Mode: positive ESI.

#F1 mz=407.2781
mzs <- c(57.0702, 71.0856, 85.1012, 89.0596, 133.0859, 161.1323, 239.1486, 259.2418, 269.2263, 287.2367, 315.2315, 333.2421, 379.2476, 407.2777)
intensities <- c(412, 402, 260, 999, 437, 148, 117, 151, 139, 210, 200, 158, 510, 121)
assignment <- c("C4H9+", "C5H11+", "C6H13+", NA, NA, "C12H17+", NA, "C19H31+", "C20H29+", "C20H31O+", "C21H31O2+", "C21H33O3+", "C22H35O5+", "precursor")
Tentative composition C24H39O5+. Confidence 0.59. tR 7.3 min.

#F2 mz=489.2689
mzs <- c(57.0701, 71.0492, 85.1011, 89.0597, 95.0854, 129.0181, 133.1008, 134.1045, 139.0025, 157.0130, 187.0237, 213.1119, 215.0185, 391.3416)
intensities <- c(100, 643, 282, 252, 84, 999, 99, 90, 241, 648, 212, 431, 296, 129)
assignment <- c("C4H9+", "C4H7O+", "C6H13+", "C4H9O2+", "C7H11+", "C5H5O4+", "C10H13+", NA, NA, "C6H5O5+", "C7H7O6+", "C11H17O4+", "C8H7O7+", NA)
C24H41O10+; most likely C24H40O10 as [M+H]+. No structure assigned. Confidence 0.82. tR 7.7 min.
Possible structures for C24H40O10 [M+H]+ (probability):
  CCCCOC(=O)CC(CC(=O)O)(OC(=O)CCCCCCCCC(=O)O)C(=O)OCCCC (0.21)
  not listed (0.79)

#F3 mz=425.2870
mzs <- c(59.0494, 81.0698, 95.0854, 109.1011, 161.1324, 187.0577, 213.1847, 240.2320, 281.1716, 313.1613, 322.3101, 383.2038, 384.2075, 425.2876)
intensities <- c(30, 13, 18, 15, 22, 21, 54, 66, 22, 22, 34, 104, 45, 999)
Tentative composition C22H42NaO6+. tR 6.6 min.

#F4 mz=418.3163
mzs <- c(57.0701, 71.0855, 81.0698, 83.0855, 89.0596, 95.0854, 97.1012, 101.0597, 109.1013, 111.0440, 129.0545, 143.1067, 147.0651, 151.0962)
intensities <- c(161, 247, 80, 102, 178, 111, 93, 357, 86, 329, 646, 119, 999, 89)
assignment <- c("C4H9+", "C5H11+", "C6H9+", "C6H11+", NA, "C7H11+", "C7H13+", "C5H9O2+", "C8H13+", "C6H7O2+", "C6H9O3+", "C8H15O2+", "C6H11O4+", "C6H15O4+")
Tentative composition C22H44NO6+. Confidence 0.83. tR 7.6 min.

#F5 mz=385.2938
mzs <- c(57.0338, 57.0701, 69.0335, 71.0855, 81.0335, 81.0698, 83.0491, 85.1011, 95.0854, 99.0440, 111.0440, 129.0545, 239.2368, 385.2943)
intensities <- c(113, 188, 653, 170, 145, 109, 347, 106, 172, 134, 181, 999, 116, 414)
assignment <- c("C3H5O+", "C4H9+", "C4H5O+", "C5H11+", "C5H5O+", "C6H9+", "C5H7O+", "C6H13+", "C7H11+", "C5H7O2+", "C6H7O2+", "C6H9O3+", "C16H31O+", "precursor")
Tentatively Span 40, CCCCCCCCCCCCCCCC(=O)OCC(O)C1OCC(O)C1O or a related isomer (C22H42O6, [M+H-H2O]+). Class: Fatty Acyls. Confidence 0.64. tR 7.5 min.
Possible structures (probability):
  Span 40, CCCCCCCCCCCCCCCC(=O)OCC(O)C1OCC(O)C1O as [M+H-H2O]+ (0.64)
  CCCCCCCCCCCCCCCC(=O)OC1COC2C(O)COC12 as [M+H]+ (0.18)
  not listed (0.18)

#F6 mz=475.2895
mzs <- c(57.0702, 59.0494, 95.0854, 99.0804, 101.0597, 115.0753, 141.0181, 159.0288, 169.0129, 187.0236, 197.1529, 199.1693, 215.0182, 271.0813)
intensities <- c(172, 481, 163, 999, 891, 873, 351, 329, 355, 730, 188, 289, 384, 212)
assignment <- c("C4H9+", "C3H7O+", "C7H11+", "C6H11O+", "C5H9O2+", "C6H11O2+", "C6H5O4+", "C6H7O5+", "C7H5O5+", "C7H7O6+", "C12H21O2+", "C12H23O2+", "C8H7O7+", NA)
C24H43O9+; most likely C24H42O9 as [M+H]+. No structure assigned. This scan alone may not settle the call. Confidence 0.81. tR 7.7 min.

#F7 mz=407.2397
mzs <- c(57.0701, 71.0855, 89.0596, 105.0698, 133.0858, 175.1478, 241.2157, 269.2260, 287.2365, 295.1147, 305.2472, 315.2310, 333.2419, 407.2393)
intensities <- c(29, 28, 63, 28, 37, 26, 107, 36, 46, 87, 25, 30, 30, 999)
assignment <- c("C4H9+", "C5H11+", NA, "C8H9+", NA, "C13H19+", "C15H29O2+", "C20H29+", "C20H31O+", "C13H20NaO6+", "C20H33O2+", "C21H31O2+", "C21H33O3+", "precursor")
Tentative composition C21H36NaO6+. Confidence 0.57. tR 7.2 min.

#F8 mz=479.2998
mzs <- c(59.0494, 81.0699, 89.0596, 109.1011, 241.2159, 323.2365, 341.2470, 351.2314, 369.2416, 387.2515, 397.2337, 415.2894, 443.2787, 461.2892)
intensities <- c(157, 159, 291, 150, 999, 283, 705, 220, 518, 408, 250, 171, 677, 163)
assignment <- c("C3H7O+", "C6H9+", NA, "C8H13+", "C15H29O2+", NA, "C23H33O2+", "C24H31O2+", "C24H33O3+", "C24H35O4+", NA, NA, "C27H39O5+", "C27H41O6+")
C27H43O7+; most likely C27H42O7 as [M+H]+. No structure assigned. Confidence 0.84. tR 7.1 min.
Possible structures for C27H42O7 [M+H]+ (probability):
  CC(CCC(=O)OCC(O)CO)C1CCC2C3C(=O)CC4CC(O)CCC4(C)C3CC(=O)C12C (0.21)
  CC(CCC(=O)OCC(O)CO)C1CCC2C3CCC4CC(O)CCC4(C)C3=C(O)C(=O)C12C (in silico) (0.03)
  not listed (0.76)

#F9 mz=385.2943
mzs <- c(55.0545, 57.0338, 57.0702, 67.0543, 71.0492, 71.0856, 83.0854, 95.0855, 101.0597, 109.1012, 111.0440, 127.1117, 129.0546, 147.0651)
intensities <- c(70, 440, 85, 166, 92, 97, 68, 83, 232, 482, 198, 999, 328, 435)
assignment <- c("C4H7+", "C3H5O+", "C4H9+", "C5H7+", "C4H7O+", "C5H11+", "C6H11+", "C7H11+", "C5H9O2+", "C8H13+", "C6H7O2+", "C8H15O+", "C6H9O3+", "C6H11O4+")
C22H41O5+; most likely C22H40O5 as [M+H]+. No structure assigned. Confidence 0.75. tR 6.6 min.

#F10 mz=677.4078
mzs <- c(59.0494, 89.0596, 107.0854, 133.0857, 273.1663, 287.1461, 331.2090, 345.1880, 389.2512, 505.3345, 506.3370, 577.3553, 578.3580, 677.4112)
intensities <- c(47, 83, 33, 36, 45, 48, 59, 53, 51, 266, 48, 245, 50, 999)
Ranked ion formulas (unconfirmed): C38H61O8S+ 0.68. If right, neutral C38H60O8S, [M+H]+. Assuming C38H61O8S+: peaks explained: 577.3553 C33H53O6S+, 505.3345 C30H49O4S+, 389.2512 C24H37O2S+, 345.1880 C21H29O2S+, 331.2090 C21H31OS+, 287.1461 C18H23OS+, 273.1663 C18H25S+, 107.0854 C8H11+, 59.0494 C3H7O+. tR 6.3 min.

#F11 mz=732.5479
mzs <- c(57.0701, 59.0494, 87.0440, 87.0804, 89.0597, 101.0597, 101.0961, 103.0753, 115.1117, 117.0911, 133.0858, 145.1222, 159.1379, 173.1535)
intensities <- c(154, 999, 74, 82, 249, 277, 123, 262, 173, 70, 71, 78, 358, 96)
assignment <- c("C4H9+", "C3H7O+", "C4H7O2+", "C5H11O+", "C4H9O2+", "C5H9O2+", "C6H13O+", "C5H11O2+", "C7H15O+", "C6H13O2+", "C6H13O3+", "C8H17O2+", "C9H19O2+", "C10H21O2+")
C36H78NO13+; most likely C36H74O13 as [M+NH4]+. No structure assigned. Class: Organooxygen compounds. Confidence 0.75. tR 6.6 min.

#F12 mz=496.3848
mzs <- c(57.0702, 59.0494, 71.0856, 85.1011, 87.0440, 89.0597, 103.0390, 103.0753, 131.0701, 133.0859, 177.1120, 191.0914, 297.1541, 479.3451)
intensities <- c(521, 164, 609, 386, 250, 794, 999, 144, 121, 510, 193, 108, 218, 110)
assignment <- c("C4H9+", "C3H7O+", "C5H11+", "C6H13+", "C4H7O2+", "C4H9O2+", "C4H7O3+", "C5H11O2+", "C6H11O3+", "C6H13O3+", "C8H17O4+", "C8H15O5+", "C12H25O8+", NA)
Tentatively CCCCCCCCCCCCCOCCOCCOCCOCCOCCOCC(=O)O or a related isomer (C25H50O8, [M+NH4]+). Class: Carboxylic acids and derivatives. Confidence 0.59. tR 7.5 min.
Possible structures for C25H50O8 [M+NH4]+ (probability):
  CCCCCCCCCCCCCOCCOCCOCCOCCOCCOCC(=O)O (0.59)
  not listed (0.41)

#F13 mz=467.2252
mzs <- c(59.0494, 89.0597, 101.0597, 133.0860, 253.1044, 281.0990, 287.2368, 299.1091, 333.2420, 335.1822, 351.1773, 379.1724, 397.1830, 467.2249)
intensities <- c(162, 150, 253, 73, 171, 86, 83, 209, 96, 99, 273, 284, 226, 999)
assignment <- c("C3H7O+", "C4H9O2+", "C5H9O2+", "C6H13O3+", "C11H18NaO5+", "C12H18NaO6+", "C20H31O+", "C12H20NaO7+", NA, "C17H28NaO5+", "C17H28NaO6+", "C18H28NaO7+", "C18H30NaO8+", "precursor")
Tentative composition C22H36NaO9+. Confidence 0.59. tR 6.3 min.

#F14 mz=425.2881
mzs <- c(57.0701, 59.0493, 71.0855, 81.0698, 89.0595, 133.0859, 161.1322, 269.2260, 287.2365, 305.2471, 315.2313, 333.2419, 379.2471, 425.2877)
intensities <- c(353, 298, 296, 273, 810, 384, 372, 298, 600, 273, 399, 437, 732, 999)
assignment <- c("C4H9+", "C3H7O+", "C5H11+", "C6H9+", NA, NA, "C12H17+", NA, "C20H31O+", "C20H33O2+", "C21H31O2+", "C21H33O3+", "C22H35O5+", "precursor")
C24H41O6+; most likely C24H40O6 as [M+H]+. No structure assigned. Confidence 0.77. tR 7.2 min.

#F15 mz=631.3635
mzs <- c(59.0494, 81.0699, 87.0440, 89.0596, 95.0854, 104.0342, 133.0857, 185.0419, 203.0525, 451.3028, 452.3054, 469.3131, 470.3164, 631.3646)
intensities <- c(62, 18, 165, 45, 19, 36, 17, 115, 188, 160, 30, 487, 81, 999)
assignment <- c("C3H7O+", NA, "C4H7O2+", "C4H9O2+", NA, NA, NA, "C6H10NaO5+", "C6H12NaO6+", "C24H44NaO6+", NA, "C24H46NaO7+", NA, "precursor")
Tentative composition C30H56NaO12+. Another ion of the same compound would help confirm this. Confidence 0.65. tR 7.2 min.

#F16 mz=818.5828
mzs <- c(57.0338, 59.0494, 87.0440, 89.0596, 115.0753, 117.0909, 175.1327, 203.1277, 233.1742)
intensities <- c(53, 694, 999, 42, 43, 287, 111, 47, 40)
assignment <- c("C3H5O+", "C3H7O+", "C4H7O2+", "C4H9O2+", "C6H11O2+", "C6H13O2+", "C9H19O3+", "C10H19O4+", "C12H25O4+")
Tentative composition C40H84NO15+. This spectrum alone may not be enough to confirm it. Confidence 0.66. tR 7.1 min.
Possible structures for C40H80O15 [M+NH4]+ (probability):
  CCCCCCCCCCCCCC(=O)OCCOCCOCCOCCOCCOCCOCCOCCOCCOCCOCCOCCOCCO (0.48)
  not listed (0.52)

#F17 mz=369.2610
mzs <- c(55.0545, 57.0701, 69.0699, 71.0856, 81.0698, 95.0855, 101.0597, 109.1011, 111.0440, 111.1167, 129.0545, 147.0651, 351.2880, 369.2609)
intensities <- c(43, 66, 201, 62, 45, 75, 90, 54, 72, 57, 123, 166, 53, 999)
Low-mass fragments fit 147.0651 C6H11O4+, 129.0545 C6H9O3+, 111.1167 C8H15+, 111.0440 C6H7O2+, 109.1011 C8H13+, 101.0597 C5H9O2+, 95.0855 C7H11+, 81.0698 C6H9+, 71.0856 C5H11+, 69.0699 C5H9+, 57.0701 C4H9+, 55.0545 C4H7+. Ranked ion formulas (unconfirmed): C19H38NaO5+ 0.09. tR 7.6 min.

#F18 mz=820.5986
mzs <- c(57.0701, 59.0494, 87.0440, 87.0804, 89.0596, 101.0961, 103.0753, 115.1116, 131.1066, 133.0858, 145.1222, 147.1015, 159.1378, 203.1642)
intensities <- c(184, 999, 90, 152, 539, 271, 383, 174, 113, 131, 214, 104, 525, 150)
assignment <- c("C4H9+", "C3H7O+", "C4H7O2+", "C5H11O+", "C4H9O2+", "C6H13O+", "C5H11O2+", "C7H15O+", "C7H15O2+", "C6H13O3+", "C8H17O2+", "C7H15O3+", "C9H19O2+", "C11H23O3+")
Tentative composition C40H86NO15+. Confidence 0.58. tR 6.5 min.

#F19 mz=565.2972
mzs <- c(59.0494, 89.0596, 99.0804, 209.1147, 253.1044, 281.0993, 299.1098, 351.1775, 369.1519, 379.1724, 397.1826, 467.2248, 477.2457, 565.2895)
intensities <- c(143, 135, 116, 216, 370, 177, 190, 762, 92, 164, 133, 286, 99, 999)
Low-mass fragments fit 99.0804 C6H11O+, 89.0596 C4H9O2+, 59.0494 C3H7O+. Commonly read as 89.0596 (polyethylene glycol unit), though other structures fit. Ranked ion formulas (unconfirmed): C28H46NaO10+ 0.23. tR 7.5 min.

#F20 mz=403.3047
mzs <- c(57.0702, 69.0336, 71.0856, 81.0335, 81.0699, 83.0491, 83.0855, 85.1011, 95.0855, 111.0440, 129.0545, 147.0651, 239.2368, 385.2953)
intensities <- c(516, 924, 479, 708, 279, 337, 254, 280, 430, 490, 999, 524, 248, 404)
assignment <- c("C4H9+", "C4H5O+", "C5H11+", "C5H5O+", "C6H9+", "C5H7O+", "C6H11+", "C6H13+", "C7H11+", "C6H7O2+", "C6H9O3+", "C6H11O4+", "C16H31O+", "C22H41O5+")
Tentatively Span 40, CCCCCCCCCCCCCCCC(=O)OCC(O)C1OCC(O)C1O or a related isomer (C22H42O6, [M+H]+). Class: Fatty Acyls. Confidence 0.65. tR 7.4 min.
Possible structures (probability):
  Span 40, CCCCCCCCCCCCCCCC(=O)OCC(O)C1OCC(O)C1O as [M+H]+ (0.65)
  CCCCCCCCCCCCCCCC(=O)OC(C(O)CO)C(O)C(O)CO as [M+H-H2O]+ (0.07)
  CCCCCCCCCCCCCCCC(=O)OC(CO)C(O)C(O)C(O)CO as [M+H-H2O]+ (0.06)
  2,3,4,5,6-pentahydroxyhexyl hexadecanoate, CCCCCCCCCCCCCCCC(=O)OCC(O)C(O)C(O)C(O)CO as [M+H-H2O]+ (0.05)
  CCCCCCCCCCCCCCCC(=O)OC(CO)C1OCC(O)C1O as [M+H]+ (0.04)
  not listed (0.13)

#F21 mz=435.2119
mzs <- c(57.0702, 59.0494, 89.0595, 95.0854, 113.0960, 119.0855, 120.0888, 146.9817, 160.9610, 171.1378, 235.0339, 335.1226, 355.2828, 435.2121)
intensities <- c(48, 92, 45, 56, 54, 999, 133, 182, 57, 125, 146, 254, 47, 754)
assignment <- c("C4H9+", "C3H7O+", "C4H9O2+", "C7H11+", "C7H13O+", "C9H11+", NA, "C2H5NaO4P+", "C2H3NaO5P+", "C10H19O2+", "C6H13NaO6P+", "C12H25NaO7P+", NA, "precursor")
C18H37NaO8P+; most likely C18H37O8P as [M+Na]+. No structure assigned. This scan alone may not settle the call. Confidence 0.78. tR 6.8 min.
Possible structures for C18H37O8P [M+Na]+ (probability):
  bis(2-butoxyethyl) 2-(4-oxobutoxy)ethyl phosphate, CCCCOCCOP(=O)(OCCOCCCC)OCCOCCCC=O (0.08)
  CCCCOCCOP(=O)(OCCOCCCC)OCCOC(=O)CCC (in silico) (0.06)
  not listed (0.86)

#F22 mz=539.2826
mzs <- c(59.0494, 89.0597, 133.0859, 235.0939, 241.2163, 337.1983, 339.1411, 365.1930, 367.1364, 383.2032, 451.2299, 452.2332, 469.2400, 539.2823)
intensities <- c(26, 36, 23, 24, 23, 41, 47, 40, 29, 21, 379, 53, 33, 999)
assignment <- c("C3H7O+", "C4H9O2+", "C6H13O3+", "C11H16NaO4+", "C15H29O2+", "C17H30NaO5+", "C15H24NaO7+", "C18H30NaO6+", "C16H24NaO8+", "C18H32NaO7+", "C22H36NaO8+", NA, "C22H38NaO9+", "precursor")
C26H44NaO10+; most likely C26H44O10 as [M+Na]+. No structure assigned. Class: Carboxylic acids and derivatives. Confidence 0.82. tR 7.8 min.

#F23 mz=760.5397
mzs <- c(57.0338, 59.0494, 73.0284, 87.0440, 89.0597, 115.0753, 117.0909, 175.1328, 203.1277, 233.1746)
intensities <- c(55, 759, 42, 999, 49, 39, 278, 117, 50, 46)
Low-mass fragments fit 117.0909 C6H13O2+, 87.0440 C4H7O2+, 59.0494 C3H7O+, 57.0338 C3H5O+. tR 6.8 min.

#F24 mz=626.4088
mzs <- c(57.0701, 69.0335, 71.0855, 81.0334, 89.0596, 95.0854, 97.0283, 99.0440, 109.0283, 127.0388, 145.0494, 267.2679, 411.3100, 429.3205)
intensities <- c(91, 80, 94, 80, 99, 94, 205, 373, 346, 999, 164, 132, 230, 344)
assignment <- c("C4H9+", "C4H5O+", "C5H11+", "C5H5O+", "C4H9O2+", "C7H11+", "C5H5O2+", "C5H7O2+", "C6H5O2+", "C6H7O3+", "C6H9O4+", "C18H35O+", NA, "C24H45O6+")
Tentatively CCCCCCCCCCCCCCCCCC(=O)OCC1OC(OC2OC(CO)C(O)C(O)C2O)C(O)C(O)C1O or a related isomer (C30H56O12, [M+NH4]+). Confidence 0.52. tR 7.3 min.

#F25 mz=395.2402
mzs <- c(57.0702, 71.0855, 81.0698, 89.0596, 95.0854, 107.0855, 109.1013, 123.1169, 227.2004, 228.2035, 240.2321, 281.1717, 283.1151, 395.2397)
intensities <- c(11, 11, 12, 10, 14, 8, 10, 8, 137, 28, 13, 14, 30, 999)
assignment <- c("C4H9+", "C5H11+", "C6H9+", "C4H9O2+", "C7H11+", "C8H11+", "C8H13+", "C9H15+", "C14H27O2+", NA, NA, "C14H26NaO4+", "C12H20NaO6+", "precursor")
Tentative composition C20H36NaO6+. Confidence 0.57. tR 7.0 min.

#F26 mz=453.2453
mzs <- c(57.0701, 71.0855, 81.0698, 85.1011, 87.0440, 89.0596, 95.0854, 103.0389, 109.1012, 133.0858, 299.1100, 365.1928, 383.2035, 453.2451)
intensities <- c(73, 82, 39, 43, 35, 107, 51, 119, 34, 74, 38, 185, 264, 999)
Low-mass fragments fit 133.0858 C6H13O3+, 109.1012 C8H13+, 103.0389 C4H7O3+, 95.0854 C7H11+, 89.0596 C4H9O2+, 87.0440 C4H7O2+, 85.1011 C6H13+, 81.0698 C6H9+, 71.0855 C5H11+, 57.0701 C4H9+. Commonly read as 133.0858 (polyethylene glycol unit), 89.0596 (polyethylene glycol unit), though other structures fit. Ranked ion formulas (unconfirmed): C22H38NaO8+ 0.28. tR 7.6 min.

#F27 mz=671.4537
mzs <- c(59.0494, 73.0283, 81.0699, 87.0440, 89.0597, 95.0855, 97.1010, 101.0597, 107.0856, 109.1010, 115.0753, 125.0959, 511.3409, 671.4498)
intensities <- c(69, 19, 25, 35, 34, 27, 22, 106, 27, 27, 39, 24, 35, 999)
Low-mass fragments fit 125.0959 C8H13O+, 115.0753 C6H11O2+, 109.1010 C8H13+, 107.0856 C8H11+, 101.0597 C5H9O2+, 97.1010 C7H13+, 95.0855 C7H11+, 89.0597 C4H9O2+, 87.0440 C4H7O2+, 81.0699 C6H9+, 73.0283 C3H5O2+, 59.0494 C3H7O+. Commonly read as 89.0597 (polyethylene glycol unit), though other structures fit. Ranked ion formulas (unconfirmed): C40H63O8+ 0.14. tR 6.5 min.

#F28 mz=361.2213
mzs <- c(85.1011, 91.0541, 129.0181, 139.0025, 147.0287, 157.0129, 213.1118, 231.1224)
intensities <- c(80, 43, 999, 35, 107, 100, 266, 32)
assignment <- c("C6H13+", "C7H7+", "C5H5O4+", NA, "C5H7O5+", "C6H5O5+", "C11H17O4+", NA)
[M+H]+ of C18H32O7, probably Tributyl citrate, CCCCOC(=O)CC(O)(CC(=O)OCCCC)C(=O)OCCCC. Class: Carboxylic acids and derivatives. Confidence 0.72. tR 7.6 min.
Possible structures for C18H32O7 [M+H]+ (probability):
  Tributyl citrate, CCCCOC(=O)CC(O)(CC(=O)OCCCC)C(=O)OCCCC (0.72)
  dibutyl 2-(1-butylperoxyethenyl)-2-hydroxybutanedioate, C=C(OOCCCC)C(O)(CC(=O)OCCCC)C(=O)OCCCC (0.05)
  tris(2-methylpropyl) 2-hydroxypropane-1,2,3-tricarboxylate, CC(C)COC(=O)CC(O)(CC(=O)OCC(C)C)C(=O)OCC(C)C (0.04)
  not listed (0.19)

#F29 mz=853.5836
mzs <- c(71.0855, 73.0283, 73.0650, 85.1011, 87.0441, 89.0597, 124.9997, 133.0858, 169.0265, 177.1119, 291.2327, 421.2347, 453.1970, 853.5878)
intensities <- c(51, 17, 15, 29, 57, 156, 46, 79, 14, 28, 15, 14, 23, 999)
assignment <- c("C5H11+", "C3H5O2+", "C4H9O+", "C6H13+", "C4H7O2+", "C4H9O2+", NA, "C6H13O3+", NA, "C8H17O4+", "C19H31O2+", NA, "C19H33O12+", "precursor")
Tentatively CC(O)COC(C)COC(C)COC(C)COC(C)COC(C)COC(C)COC(C)COC(C)COC(C)COC(C)COC(C)COC(C)COC(C)CO (C42H86O15, [M+Na]+). Class: Organooxygen compounds. Another ion of the same compound would help confirm this. Confidence 0.67. tR 6.8 min.

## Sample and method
Source given for the study: built environment
MS platform: Q Exactive
Sample: extract: 50% ethanol; setting: research building; surface location: 2nd floor west lounge; material: whiteboard surface swab; method: C18 positive ESI Q Exactive Plus
Study: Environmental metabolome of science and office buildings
